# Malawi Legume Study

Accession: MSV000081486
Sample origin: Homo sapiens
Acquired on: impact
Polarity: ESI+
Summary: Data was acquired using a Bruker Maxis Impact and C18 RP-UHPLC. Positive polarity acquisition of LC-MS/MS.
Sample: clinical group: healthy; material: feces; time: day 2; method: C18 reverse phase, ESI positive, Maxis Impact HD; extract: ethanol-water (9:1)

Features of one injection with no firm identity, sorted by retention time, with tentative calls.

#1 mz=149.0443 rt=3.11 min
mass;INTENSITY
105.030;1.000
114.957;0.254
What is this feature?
Best ion formula, uncertain: C6H5N4O+. A better scan would help confirm this.

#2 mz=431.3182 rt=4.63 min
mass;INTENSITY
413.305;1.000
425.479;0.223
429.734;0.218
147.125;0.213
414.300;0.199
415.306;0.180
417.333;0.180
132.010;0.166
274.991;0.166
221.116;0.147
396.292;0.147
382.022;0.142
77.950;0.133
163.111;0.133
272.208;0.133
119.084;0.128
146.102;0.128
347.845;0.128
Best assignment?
Best ion formula, uncertain: C27H43O4+. A better scan would help confirm this.

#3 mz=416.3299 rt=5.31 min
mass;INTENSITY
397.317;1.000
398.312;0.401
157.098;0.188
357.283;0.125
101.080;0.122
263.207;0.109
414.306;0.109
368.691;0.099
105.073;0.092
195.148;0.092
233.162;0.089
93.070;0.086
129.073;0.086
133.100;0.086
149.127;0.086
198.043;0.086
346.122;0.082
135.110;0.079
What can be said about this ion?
Fragments with one fitting formula: 149.127 C6H17N2O2+, 93.070 C7H9+.

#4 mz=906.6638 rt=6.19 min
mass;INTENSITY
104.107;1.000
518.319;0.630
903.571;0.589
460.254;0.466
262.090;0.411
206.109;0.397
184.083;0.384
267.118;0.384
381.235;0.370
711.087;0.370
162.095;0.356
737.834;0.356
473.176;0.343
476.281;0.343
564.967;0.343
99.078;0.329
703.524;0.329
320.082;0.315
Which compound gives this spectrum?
Best ion formula, uncertain: C45H96NO16+. This ion alone may not settle the call.

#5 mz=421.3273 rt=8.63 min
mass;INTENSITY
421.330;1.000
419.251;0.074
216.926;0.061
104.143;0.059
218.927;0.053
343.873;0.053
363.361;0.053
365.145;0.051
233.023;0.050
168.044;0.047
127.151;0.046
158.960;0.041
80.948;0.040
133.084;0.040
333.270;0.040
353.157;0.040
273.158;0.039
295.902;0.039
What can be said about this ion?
Best ion formula, uncertain: C26H45O4+. A better scan would help confirm this.

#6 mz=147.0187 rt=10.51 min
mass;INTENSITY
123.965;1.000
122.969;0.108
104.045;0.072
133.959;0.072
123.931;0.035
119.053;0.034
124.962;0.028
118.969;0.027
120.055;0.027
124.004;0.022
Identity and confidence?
Reads as inorganic or metal-containing ion.
